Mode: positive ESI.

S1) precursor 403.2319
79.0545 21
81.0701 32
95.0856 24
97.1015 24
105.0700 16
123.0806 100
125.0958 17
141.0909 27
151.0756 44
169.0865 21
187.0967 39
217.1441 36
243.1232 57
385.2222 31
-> Ranked ion formulas (unconfirmed): C20H35O8+ (95% of fragment height). The first would be C20H34O8 as [M+H]+. If C20H35O8+: main product ions: 385.2222 C20H33O7+, 243.1232 C12H19O5+, 217.1441 C11H21O4+, 187.0967 C9H15O4+, 169.0865 C9H13O3+, 151.0756 C9H11O2+, 141.0909 C8H13O2+, 125.0958 C8H13O+, 123.0806 C8H11O+, 105.0700 C8H9+, 97.1015 C7H13+, 95.0856 C7H11+, 81.0701 C6H9+, 79.0545 C6H7+. Precursor loses H2O to 385.2222. Eluted at 218 s.

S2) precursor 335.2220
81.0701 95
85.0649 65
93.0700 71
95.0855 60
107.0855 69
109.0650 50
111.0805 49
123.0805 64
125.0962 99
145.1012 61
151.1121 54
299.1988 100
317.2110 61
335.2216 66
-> Ion formula C20H31O4+; adduct and structure open. (p = 1.00). Eluted at 207 s.
Peak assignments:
- 81.0701 C6H9+
- 85.0649 C5H9O+
- 93.0700 C7H9+
- 95.0855 C7H11+
- 107.0855 C8H11+
- 109.0650 C7H9O+
- 111.0805 C7H11O+
- 123.0805 C8H11O+
- 125.0962 C8H13O+
- 145.1012 C11H13+ (C9H18O4 lost)
- 151.1121 C10H15O+ (C10H16O3 lost)
- 317.2110 C20H29O3+ (H2O lost)
- 335.2216 C20H31O4+ (precursor)

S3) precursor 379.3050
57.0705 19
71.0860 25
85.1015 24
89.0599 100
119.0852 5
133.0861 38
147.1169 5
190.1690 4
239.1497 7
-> [M+H]+ of C20H42O6; a weak lead is 2-[2-[2-[2-(2-decoxyethoxy)ethoxy]ethoxy]ethoxy]ethanol, CCCCCCCCCCOCCOCCOCCOCCOCCO or something close to it. (p = 0.60). Eluted at 317 s.
Peak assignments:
- 57.0705 C4H9+
- 71.0860 C5H11+
- 85.1015 C6H13+
- 89.0599 C4H9O2+
- 119.0852 C9H11+
- 133.0861 C6H13O3+
- 147.1169 C11H15+
- 239.1497 C10H23O6+ (C10H20 lost)
Chance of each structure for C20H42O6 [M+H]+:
- 2-[2-[2-[2-(2-decoxyethoxy)ethoxy]ethoxy]ethoxy]ethanol, CCCCCCCCCCOCCOCCOCCOCCOCCO: 0.60
- CCCCCCC(C)CCOCCOCCOCCOCCOCCO: 0.03
- none of these: 0.37

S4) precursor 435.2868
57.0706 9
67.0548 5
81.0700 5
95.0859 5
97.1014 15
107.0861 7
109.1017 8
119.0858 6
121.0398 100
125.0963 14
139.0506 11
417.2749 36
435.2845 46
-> Ranked ion formulas (unconfirmed): C24H39N2O5+ (84% of fragment height). If C24H39N2O5+: fragments: 417.2749 C24H37N2O4+, 139.0506 C6H7N2O2+, 125.0963 C8H13O+, 121.0398 C6H5N2O+, 119.0858 C9H11+, 109.1017 C8H13+, 107.0861 C8H11+, 97.1014 C7H13+, 95.0859 C7H11+, 81.0700 C6H9+, 67.0548 C5H7+, 57.0706 C4H9+. Eluted at 283 s.

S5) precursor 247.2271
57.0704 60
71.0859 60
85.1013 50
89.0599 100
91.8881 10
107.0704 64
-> [M+H]+ of C14H30O3; a weak lead is 2-(2-decoxyethoxy)ethanol, CCCCCCCCCCOCCOCCO or something close to it. Class: Organooxygen compounds. (p = 0.69). Eluted at 319 s.
Peak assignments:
- 57.0704 C4H9+ (C10H22O3 lost)
- 71.0859 C5H11+ (C9H20O3 lost)
- 85.1013 C6H13+ (C8H18O3 lost)
- 107.0704 C4H11O3+ (C10H20 lost)
Chance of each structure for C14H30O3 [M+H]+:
- 2-(2-decoxyethoxy)ethanol, CCCCCCCCCCOCCOCCO: 0.69
- none of these: 0.31

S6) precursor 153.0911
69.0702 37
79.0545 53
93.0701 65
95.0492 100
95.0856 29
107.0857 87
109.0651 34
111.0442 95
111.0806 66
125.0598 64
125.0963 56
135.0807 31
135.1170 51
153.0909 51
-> C9H13O2+; most likely C9H12O2 as [M+H]+. No structure assigned. (p = 0.75). Eluted at 220 s.
Peak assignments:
- 69.0702 C5H9+ (C4H4O2 lost)
- 79.0545 C6H7+ (C3H6O2 lost)
- 93.0701 C7H9+ (C2H4O2 lost)
- 95.0492 C6H7O+ (C3H6O lost)
- 95.0856 C7H11+ (C2H2O2 lost)
- 107.0857 C8H11+ (CH2O2 lost)
- 109.0651 C7H9O+ (C2H4O lost)
- 111.0442 C6H7O2+ (C3H6 lost)
- 111.0806 C7H11O+ (C2H2O lost)
- 125.0598 C7H9O2+ (C2H4 lost)
- 125.0963 C8H13O+ (CO lost)
- 135.0807 C9H11O+ (H2O lost)
- 153.0909 C9H13O2+ (precursor)

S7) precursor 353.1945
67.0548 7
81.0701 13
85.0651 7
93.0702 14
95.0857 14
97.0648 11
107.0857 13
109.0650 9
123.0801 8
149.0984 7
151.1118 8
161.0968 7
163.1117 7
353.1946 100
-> C17H30NaO6+; most likely C17H30O6 as [M+Na]+. No structure assigned. This ion alone may not settle the call. (p = 0.78). Eluted at 261 s.
Peak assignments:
- 67.0548 C5H7+
- 81.0701 C6H9+
- 85.0651 C5H9O+
- 93.0702 C7H9+
- 95.0857 C7H11+
- 97.0648 C6H9O+
- 107.0857 C8H11+
- 109.0650 C7H9O+
- 123.0801 C8H11O+
- 151.1118 C10H15O+
- 161.0968 C11H13O+ (C6H17NaO5 lost)
- 163.1117 C11H15O+ (C6H15NaO5 lost)
- 353.1946 C17H30NaO6+ (precursor)

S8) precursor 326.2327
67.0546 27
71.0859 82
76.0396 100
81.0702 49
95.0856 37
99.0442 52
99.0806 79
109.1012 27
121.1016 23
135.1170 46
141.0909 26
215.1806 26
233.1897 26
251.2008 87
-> Tentatively the lipid FA 16:2;O amide of glycine (C18H31NO4, [M+H]+). (p = 0.51). Eluted at 235 s.
Peak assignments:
- 67.0546 C5H7+
- 71.0859 C5H11+
- 76.0396 C2H6NO2+
- 81.0702 C6H9+
- 95.0856 C7H11+
- 99.0442 C5H7O2+
- 99.0806 C6H11O+
- 109.1012 C8H13+
- 121.1016 C9H13+
- 135.1170 C10H15+ (C8H17NO4 lost)
- 141.0909 C8H13O2+ (C10H19NO2 lost)
- 215.1806 C16H23+ (C2H9NO4 lost)
- 233.1897 C16H25O+ (C2H7NO3 lost)
- 251.2008 C16H27O2+ (C2H5NO2 lost)

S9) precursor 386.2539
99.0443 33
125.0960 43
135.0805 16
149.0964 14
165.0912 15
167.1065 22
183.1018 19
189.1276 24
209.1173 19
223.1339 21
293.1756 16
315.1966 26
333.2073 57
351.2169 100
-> Tentative composition C20H36NO6+. (p = 0.85). Eluted at 225 s.
Peak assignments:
- 99.0443 C5H7O2+
- 125.0960 C8H13O+
- 135.0805 C9H11O+
- 149.0964 C10H13O+
- 165.0912 C10H13O2+
- 167.1065 C10H15O2+
- 183.1018 C10H15O3+
- 189.1276 C13H17O+ (C7H19NO5 lost)
- 209.1173 C12H17O3+ (C8H19NO3 lost)
- 223.1339 C13H19O3+ (C7H17NO3 lost)
- 293.1756 C17H25O4+ (C3H11NO2 lost)
- 315.1966 C20H27O3+ (H9NO3 lost)
- 333.2073 C20H29O4+ (2 H2O + NH3 lost)
- 351.2169 C20H31O5+ (H2O + NH3 lost)

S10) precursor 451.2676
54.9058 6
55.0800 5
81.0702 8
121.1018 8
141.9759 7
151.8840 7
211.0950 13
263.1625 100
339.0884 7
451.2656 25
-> Low-mass fragments fit 121.1018 C9H13+, 81.0702 C6H9+. Eluted at 289 s.

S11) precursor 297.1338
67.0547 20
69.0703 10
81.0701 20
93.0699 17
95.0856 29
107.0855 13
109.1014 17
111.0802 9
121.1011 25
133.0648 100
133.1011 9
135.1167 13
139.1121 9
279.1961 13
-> C15H21O6+; most likely C15H20O6 as [M+H]+. No structure assigned. (p = 0.80). Eluted at 270 s.
Peak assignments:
- 67.0547 C5H7+
- 69.0703 C5H9+
- 81.0701 C6H9+
- 93.0699 C7H9+
- 95.0856 C7H11+
- 107.0855 C8H11+ (C7H10O6 lost)
- 109.1014 C8H13+ (C7H8O6 lost)
- 111.0802 C7H11O+ (C8H10O5 lost)
- 121.1011 C9H13+ (C6H8O6 lost)
- 133.0648 C9H9O+ (C6H12O5 lost)
- 133.1011 C10H13+ (C5H8O6 lost)
- 135.1167 C10H15+ (C5H6O6 lost)
- 139.1121 C9H15O+ (C6H6O5 lost)

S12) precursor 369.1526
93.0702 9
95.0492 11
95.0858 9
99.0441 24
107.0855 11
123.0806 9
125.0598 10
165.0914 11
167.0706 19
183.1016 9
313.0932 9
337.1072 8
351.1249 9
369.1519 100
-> Ranked ion formulas (unconfirmed): C16H26NaO8+ (77% of fragment height). Low-mass fragments fit 167.0706 C9H11O3+, 165.0914 C10H13O2+, 125.0598 C7H9O2+, 123.0806 C8H11O+, 107.0855 C8H11+, 99.0441 C5H7O2+, 95.0858 C7H11+, 95.0492 C6H7O+, 93.0702 C7H9+. Eluted at 210 s.

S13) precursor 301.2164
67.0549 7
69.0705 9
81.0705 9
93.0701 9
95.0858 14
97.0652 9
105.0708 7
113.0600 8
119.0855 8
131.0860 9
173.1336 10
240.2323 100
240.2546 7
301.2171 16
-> Ion formula C20H29O2+; adduct and structure open. Much of the strong signal is not assigned to this ion. Eluted at 268 s.

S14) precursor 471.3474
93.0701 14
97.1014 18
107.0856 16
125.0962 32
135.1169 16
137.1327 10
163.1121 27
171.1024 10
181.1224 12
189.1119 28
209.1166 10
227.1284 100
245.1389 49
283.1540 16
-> Tentative composition C30H47O4+. This ion alone may not settle the call. (p = 0.86). Eluted at 258 s.
Peak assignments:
- 93.0701 C7H9+
- 97.1014 C7H13+
- 107.0856 C8H11+
- 125.0962 C8H13O+
- 135.1169 C10H15+
- 137.1327 C10H17+
- 163.1121 C11H15O+
- 171.1024 C9H15O3+
- 181.1224 C11H17O2+
- 189.1119 C9H17O4+
- 209.1166 C12H17O3+
- 227.1284 C12H19O4+

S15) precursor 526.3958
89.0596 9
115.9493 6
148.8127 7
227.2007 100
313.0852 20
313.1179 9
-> [M+NH4]+ of C26H52O9; a weak lead is CCCCCCCCCCCC(=O)OCCOCCOCCOCCOCCOCCOCCO or something close to it. This scan alone may not settle the call. (p = 0.66). Eluted at 337 s.
Peak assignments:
- 89.0596 C4H9O2+
- 227.2007 C14H27O2+
Chance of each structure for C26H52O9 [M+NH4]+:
- CCCCCCCCCCCC(=O)OCCOCCOCCOCCOCCOCCOCCO: 0.66
- none of these: 0.34

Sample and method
Sample origin: Homo sapiens
Instrument: Q Exactive
Run details: material: skin swab
Title: Pharm vs Control Skin study
Tags: Skin, Metabolomics, Drugs
